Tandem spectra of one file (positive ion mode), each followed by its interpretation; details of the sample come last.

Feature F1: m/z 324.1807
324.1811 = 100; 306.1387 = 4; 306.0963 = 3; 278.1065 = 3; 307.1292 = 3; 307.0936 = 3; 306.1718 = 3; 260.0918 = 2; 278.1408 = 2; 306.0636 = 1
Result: Best ion formula, uncertain: C17H26NO5+. Elutes at 1.6 min.

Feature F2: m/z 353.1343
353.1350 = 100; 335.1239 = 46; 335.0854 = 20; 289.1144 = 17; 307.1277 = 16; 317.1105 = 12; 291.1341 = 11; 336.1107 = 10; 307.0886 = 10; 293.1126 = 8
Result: Best ion formula, uncertain: C16H21N2O7+. Elutes at 1.8 min.
Fragment ions: 291.1341 C15H19N2O4+ (CH2O3 lost) | 293.1126 C14H17N2O5+ (C2H4O2 lost) | 335.1239 C16H19N2O6+ (H2O lost) | 353.1350 precursor

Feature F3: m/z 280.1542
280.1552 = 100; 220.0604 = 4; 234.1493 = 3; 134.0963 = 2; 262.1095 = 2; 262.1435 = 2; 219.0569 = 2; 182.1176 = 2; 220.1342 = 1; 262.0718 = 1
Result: Best ion formula, uncertain: C15H22NO4+. Elutes at 1.8 min.
Fragment ions: 134.0963 C9H12N+ (C6H10O4 lost) | 182.1176 C10H16NO2+ (C5H6O2 lost) | 220.1342 C13H18NO2+ (C2H4O2 lost) | 234.1493 C14H20NO2+ (CH2O2 lost) | 262.1435 C15H20NO3+ (H2O lost) | 280.1552 precursor

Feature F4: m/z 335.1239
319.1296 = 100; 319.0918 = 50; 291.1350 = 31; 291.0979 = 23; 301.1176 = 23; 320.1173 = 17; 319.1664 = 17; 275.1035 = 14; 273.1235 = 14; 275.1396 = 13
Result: Best ion formula, uncertain: C16H19N2O6+. A better scan would help confirm this. Elutes at 1.6 min.
Fragment ions: 273.1235 C15H17N2O3+ (CH2O3 lost) | 275.1035 C14H15N2O4+ (C2H4O2 lost) | 291.0979 C14H15N2O5+ (C2H4O lost) | 291.1350 C15H19N2O4+ (CO2 lost) | 319.0918 C15H15N2O6+ (CH4 lost)

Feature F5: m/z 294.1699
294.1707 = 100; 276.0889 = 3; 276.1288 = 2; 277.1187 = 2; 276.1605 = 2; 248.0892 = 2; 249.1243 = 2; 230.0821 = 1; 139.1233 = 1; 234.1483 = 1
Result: Ion formula C16H24NO4+; adduct and structure open. A better scan would help confirm this. Elutes at 2.1 min.

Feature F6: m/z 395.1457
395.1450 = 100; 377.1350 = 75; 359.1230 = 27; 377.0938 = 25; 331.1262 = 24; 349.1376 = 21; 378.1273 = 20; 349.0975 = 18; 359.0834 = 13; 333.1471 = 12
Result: Best ion formula, uncertain: C18H23N2O8+. A better scan would help confirm this. Elutes at 2.0 min.

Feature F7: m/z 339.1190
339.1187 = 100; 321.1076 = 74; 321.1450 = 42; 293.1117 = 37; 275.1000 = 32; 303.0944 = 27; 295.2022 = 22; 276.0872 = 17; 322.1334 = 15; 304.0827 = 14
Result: Best ion formula, uncertain: C15H19N2O7+. Elutes at 2.2 min.
Fragment ions: 275.1000 C11H17NO7+• | 276.0872 C14H14NO5+ (CH5NO2 lost) | 304.0827 C15H14NO6+ (H2O + NH3 lost) | 321.1076 C15H17N2O6+ (H2O lost) | 339.1187 precursor

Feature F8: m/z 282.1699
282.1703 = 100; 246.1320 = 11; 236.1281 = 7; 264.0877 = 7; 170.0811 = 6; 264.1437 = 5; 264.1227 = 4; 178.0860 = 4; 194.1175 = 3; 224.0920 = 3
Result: Ion C15H24NO4+, likely [M+H]+ of C15H23NO4; structure open. Elutes at 2.0 min.
Fragment ions: 170.0811 C8H12NO3+ (C7H12O lost) | 178.0860 C10H12NO2+ (C5H12O2 lost) | 194.1175 C11H16NO2+ (C4H8O2 lost) | 224.0920 C11H14NO4+ (C4H10 lost) | 236.1281 C13H18NO3+ (C2H6O lost) | 282.1703 precursor

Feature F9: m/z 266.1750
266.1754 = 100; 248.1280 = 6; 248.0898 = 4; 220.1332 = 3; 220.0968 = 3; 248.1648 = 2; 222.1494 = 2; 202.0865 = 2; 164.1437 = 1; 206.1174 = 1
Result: Best ion formula, uncertain: C15H24NO3+. Elutes at 2.0 min.

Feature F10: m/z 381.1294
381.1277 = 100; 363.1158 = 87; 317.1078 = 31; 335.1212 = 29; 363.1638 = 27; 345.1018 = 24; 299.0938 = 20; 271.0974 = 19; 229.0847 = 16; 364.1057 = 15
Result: Best ion formula, uncertain: C17H21N2O8+. A better scan would help confirm this. Elutes at 2.3 min.

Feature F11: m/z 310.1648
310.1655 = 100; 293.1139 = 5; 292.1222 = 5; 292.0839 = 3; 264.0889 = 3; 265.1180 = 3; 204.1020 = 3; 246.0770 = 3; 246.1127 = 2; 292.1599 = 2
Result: Best ion formula, uncertain: C16H24NO5+. Elutes at 1.9 min.

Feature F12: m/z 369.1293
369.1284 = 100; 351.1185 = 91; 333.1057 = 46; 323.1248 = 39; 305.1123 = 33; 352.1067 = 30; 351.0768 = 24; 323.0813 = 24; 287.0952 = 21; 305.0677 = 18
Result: Best ion formula, uncertain: C16H21N2O8+. This ion alone may not settle the call. Elutes at 1.5 min.
Fragment ions: 323.1248 C15H19N2O6+ (CH2O2 lost) | 351.1185 C16H19N2O7+ (H2O lost) | 369.1284 precursor

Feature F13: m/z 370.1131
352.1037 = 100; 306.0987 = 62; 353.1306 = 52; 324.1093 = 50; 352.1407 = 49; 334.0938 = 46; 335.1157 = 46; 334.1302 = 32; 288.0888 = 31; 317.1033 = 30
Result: Ion C16H20NO9+, likely [M+H]+ of C16H19NO9; structure open. Elutes at 2.2 min.

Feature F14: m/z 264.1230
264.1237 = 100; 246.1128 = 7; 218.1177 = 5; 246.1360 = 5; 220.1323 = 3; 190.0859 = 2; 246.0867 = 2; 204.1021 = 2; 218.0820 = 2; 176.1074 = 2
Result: Ion C14H18NO4+, likely [M+H]+ of C14H17NO4; structure open. Elutes at 2.2 min.
Fragment ions: 176.1074 C11H14NO+ (C3H4O3 lost) | 190.0859 C11H12NO2+ (C3H6O2 lost) | 204.1021 C12H14NO2+ (C2H4O2 lost) | 218.0820 C12H12NO3+ (C2H6O lost) | 218.1177 C13H16NO2+ (CH2O2 lost) | 220.1323 C13H18NO2+ (CO2 lost) | 246.1128 C14H16NO3+ (H2O lost) | 264.1237 precursor

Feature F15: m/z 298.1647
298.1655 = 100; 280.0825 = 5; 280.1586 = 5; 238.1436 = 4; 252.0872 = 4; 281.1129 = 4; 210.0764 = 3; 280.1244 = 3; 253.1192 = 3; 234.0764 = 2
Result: Best ion formula, uncertain: C15H24NO5+. Elutes at 1.8 min.
Fragment ions: 210.0764 C10H12NO4+ (C5H12O lost) | 238.1436 C13H20NO3+ (C2H4O2 lost) | 298.1655 precursor

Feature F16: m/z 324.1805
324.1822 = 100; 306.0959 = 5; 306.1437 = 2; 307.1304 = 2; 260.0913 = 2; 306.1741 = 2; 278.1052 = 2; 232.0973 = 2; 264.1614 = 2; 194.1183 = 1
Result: Best ion formula, uncertain: C17H26NO5+. A better scan would help confirm this. Elutes at 2.1 min.

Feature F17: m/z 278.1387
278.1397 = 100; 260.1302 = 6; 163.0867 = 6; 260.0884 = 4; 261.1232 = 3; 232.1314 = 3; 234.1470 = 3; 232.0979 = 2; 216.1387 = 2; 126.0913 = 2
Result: Ion C15H20NO4+, likely [M+H]+ of C15H19NO4; structure open. Elutes at 2.1 min.
Fragment ions: 126.0913 C7H12NO+ (C8H8O3 lost) | 216.1387 C14H18NO+ (CH2O3 lost) | 232.0979 C13H14NO3+ (C2H6O lost) | 278.1397 precursor

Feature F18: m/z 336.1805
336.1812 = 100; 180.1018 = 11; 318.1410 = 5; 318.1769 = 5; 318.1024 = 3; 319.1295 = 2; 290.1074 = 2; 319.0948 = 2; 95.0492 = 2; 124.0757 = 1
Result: Best ion formula, uncertain: C18H26NO5+. A better scan would help confirm this. Elutes at 1.5 min.

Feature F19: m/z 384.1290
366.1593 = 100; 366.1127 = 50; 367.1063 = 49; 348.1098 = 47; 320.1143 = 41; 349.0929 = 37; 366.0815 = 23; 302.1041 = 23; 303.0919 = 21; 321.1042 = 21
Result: Best ion formula, uncertain: C17H22NO9+. A better scan would help confirm this. Elutes at 1.9 min.

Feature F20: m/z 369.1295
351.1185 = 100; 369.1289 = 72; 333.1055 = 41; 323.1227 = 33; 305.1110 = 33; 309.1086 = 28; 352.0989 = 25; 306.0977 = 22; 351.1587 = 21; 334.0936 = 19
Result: Ion C16H21N2O8+, likely [M+H]+ of C16H20N2O8; structure open. A better scan would help confirm this. Elutes at 1.8 min.
Fragment ions: 305.1110 C12H19NO8+• | 306.0977 C15H16NO6+ (CH5NO2 lost) | 309.1086 C14H17N2O6+ (C2H4O2 lost) | 351.1185 C16H19N2O7+ (H2O lost) | 369.1289 precursor

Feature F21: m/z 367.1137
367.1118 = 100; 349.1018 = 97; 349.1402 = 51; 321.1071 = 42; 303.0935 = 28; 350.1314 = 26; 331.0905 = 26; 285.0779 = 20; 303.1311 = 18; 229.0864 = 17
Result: Ion formula C16H19N2O8+; adduct and structure open. Elutes at 1.6 min.

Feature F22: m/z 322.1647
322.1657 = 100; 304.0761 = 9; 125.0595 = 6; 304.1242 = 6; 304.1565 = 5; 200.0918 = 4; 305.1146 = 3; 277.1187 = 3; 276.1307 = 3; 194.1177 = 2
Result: Ion formula C17H24NO5+; adduct and structure open. A better scan would help confirm this. Elutes at 1.7 min.

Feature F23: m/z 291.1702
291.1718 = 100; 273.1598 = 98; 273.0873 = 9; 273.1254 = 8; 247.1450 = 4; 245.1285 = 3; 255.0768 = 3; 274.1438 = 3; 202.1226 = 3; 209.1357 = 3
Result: Tentatively Procaterol, CCC(NC(C)C)C(O)c1ccc(O)c2nc(O)ccc12 or a related isomer (C16H22N2O3, [M+H]+). Elutes at 2.1 min.
Fragment ions: 273.1598 C16H21N2O2+ (H2O lost) | 291.1718 precursor
Ranked candidates for C16H22N2O3 [M+H]+: 0.38 Procaterol, CCC(NC(C)C)C(O)c1ccc(O)c2nc(O)ccc12 | 0.03 CC1CC23NC4CCN2C(=O)CCC32C(CC(=O)C42)C1O (in silico) | 0.59 not listed

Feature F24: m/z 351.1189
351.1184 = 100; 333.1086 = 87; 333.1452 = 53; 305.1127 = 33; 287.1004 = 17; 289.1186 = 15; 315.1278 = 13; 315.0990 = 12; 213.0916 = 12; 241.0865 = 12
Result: Best ion formula, uncertain: C16H19N2O7+. This ion alone may not settle the call. Elutes at 2.3 min.
Fragment ions: 213.0916 C14H13O2+ (C2H6N2O5 lost) | 241.0865 C15H13O3+ (CH6N2O4 lost) | 287.1004 C12H17NO7+• | 289.1186 C15H17N2O4+ (CH2O3 lost) | 305.1127 C15H17N2O5+ (CH2O2 lost) | 333.1086 C16H17N2O6+ (H2O lost) | 351.1184 precursor

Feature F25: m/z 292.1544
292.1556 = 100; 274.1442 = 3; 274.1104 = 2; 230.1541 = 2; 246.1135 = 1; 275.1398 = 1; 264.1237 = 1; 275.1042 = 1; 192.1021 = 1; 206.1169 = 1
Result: Ion C16H22NO4+, likely [M+H]+ of C16H21NO4; structure open. Elutes at 1.5 min.
Fragment ions: 192.1021 C11H14NO2+ (C5H8O2 lost) | 206.1169 C12H16NO2+ (C4H6O2 lost) | 230.1541 C15H20NO+ (CH2O3 lost) | 246.1135 C14H16NO3+ (C2H6O lost) | 264.1237 C14H18NO4+ (C2H4 lost) | 274.1442 C16H20NO3+ (H2O lost) | 292.1556 precursor

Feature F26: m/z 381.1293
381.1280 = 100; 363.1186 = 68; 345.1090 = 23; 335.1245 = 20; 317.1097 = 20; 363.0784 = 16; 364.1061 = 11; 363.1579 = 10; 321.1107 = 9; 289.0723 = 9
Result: Best ion formula, uncertain: C17H21N2O8+. A better scan would help confirm this. Elutes at 1.5 min.
Fragment ions: 317.1097 C13H19NO8+• | 335.1245 C16H19N2O6+ (CH2O2 lost) | 345.1090 C17H17N2O6+ (2 H2O lost) | 363.1186 C17H19N2O7+ (H2O lost) | 381.1280 precursor

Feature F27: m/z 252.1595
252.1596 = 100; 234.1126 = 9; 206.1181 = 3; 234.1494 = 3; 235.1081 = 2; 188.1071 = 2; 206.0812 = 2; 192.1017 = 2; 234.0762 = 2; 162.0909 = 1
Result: Ion C14H22NO3+, likely [M+H]+ of C14H21NO3; structure open. Elutes at 1.7 min.
Fragment ions: 162.0909 C10H12NO+ (C4H10O2 lost) | 188.1071 C12H14NO+ (C2H8O2 lost) | 192.1017 C11H14NO2+ (C3H8O lost) | 206.1181 C12H16NO2+ (C2H6O lost) | 234.1494 C14H20NO2+ (H2O lost) | 252.1596 precursor

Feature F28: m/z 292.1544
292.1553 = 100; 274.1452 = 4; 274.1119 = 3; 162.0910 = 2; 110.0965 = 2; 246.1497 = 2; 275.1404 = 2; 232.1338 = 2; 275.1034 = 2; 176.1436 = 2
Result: Ion C16H22NO4+, likely [M+H]+ of C16H21NO4; structure open. Elutes at 2.2 min.
Fragment ions: 110.0965 C7H12N+ (C9H10O4 lost) | 162.0910 C10H12NO+ (C6H10O3 lost) | 176.1436 C12H18N+ (C4H4O4 lost) | 232.1338 C14H18NO2+ (C2H4O2 lost) | 246.1497 C15H20NO2+ (CH2O2 lost) | 292.1553 precursor

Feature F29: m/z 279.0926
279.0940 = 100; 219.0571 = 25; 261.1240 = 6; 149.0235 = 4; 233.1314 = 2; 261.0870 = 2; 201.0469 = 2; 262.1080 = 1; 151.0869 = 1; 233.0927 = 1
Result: Best ion formula, uncertain: C18H16OP+. Elutes at 1.9 min.

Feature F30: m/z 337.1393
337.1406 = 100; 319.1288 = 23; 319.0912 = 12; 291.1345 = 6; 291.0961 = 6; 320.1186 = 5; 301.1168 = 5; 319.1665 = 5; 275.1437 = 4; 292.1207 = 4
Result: Best ion formula, uncertain: C16H21N2O6+. Elutes at 1.8 min.
Fragment ions: 291.1345 C15H19N2O4+ (CH2O2 lost) | 319.1288 C16H19N2O5+ (H2O lost) | 337.1406 precursor

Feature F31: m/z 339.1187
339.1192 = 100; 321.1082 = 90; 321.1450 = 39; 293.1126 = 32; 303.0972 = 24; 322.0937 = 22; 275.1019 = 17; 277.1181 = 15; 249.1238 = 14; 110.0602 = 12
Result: Ion C15H19N2O7+, likely [M+H]+ of C15H18N2O7; structure open. Elutes at 1.6 min.
Fragment ions: 110.0602 C6H8NO+ | 249.1238 C13H17N2O3+ (C2H2O4 lost) | 275.1019 C14H15N2O4+ (CH2O2 + H2O lost) | 277.1181 C14H17N2O4+ (CH2O3 lost) | 293.1126 C14H17N2O5+ (CH2O2 lost) | 303.0972 C15H15N2O5+ (2 H2O lost) | 321.1082 C15H17N2O6+ (H2O lost) | 339.1192 precursor

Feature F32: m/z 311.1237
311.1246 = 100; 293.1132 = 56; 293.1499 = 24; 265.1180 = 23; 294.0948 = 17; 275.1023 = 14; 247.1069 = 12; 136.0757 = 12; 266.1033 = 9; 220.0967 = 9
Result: Ion C14H19N2O6+, likely [M+H]+ of C14H18N2O6; structure open. Elutes at 2.0 min.
Fragment ions: 136.0757 C8H10NO+ (C6H9NO5 lost) | 220.0967 C12H14NO3+ (C2H5NO3 lost) | 247.1069 C13H15N2O3+ (CH2O2 + H2O lost) | 265.1180 C13H17N2O4+ (CH2O2 lost) | 266.1033 C13H16NO5+ (CH3NO lost) | 275.1023 C14H15N2O4+ (2 H2O lost) | 293.1132 C14H17N2O5+ (H2O lost) | 311.1246 precursor

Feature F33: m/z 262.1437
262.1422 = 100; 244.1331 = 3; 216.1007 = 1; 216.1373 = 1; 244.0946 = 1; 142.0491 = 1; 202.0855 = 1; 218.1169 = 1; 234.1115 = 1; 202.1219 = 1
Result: Losses from the precursor: H2O to 244.1331, C2H4 to 234.1115, CH2O2 to 216.1373, C2H4O2 to 202.1219. Elutes at 2.1 min.

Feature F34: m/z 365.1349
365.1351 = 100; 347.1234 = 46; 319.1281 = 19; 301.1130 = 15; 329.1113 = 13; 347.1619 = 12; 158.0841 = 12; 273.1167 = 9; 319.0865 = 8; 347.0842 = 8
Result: Best ion formula, uncertain: C17H21N2O7+. A better scan would help confirm this. Elutes at 2.1 min.
Fragment ions: 158.0841 C10H10N2+• | 319.1281 C16H19N2O5+ (CH2O2 lost) | 347.1234 C17H19N2O6+ (H2O lost) | 365.1351 precursor

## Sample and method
Source given for the study: environmental samples
Mass spectrometer: Q Exactive
Sample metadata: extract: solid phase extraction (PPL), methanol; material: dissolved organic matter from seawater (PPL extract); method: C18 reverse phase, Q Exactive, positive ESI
Title: Lab ETNP 2017 and 2018
Accession: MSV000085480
